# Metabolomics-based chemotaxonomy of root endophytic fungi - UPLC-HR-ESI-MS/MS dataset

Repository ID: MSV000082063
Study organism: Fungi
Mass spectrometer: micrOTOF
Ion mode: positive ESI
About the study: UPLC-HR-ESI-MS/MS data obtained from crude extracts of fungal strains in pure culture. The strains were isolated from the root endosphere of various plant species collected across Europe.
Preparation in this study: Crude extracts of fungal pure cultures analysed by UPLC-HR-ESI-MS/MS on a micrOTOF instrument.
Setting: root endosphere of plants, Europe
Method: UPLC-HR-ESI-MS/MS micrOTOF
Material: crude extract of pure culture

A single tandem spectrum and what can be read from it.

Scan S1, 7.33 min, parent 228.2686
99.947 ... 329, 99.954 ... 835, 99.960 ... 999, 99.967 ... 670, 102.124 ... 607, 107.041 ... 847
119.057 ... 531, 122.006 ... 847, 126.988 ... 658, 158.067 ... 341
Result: Ion formula probably C15H34N+. Some main peaks are unassigned, so the spectrum may be mixed.
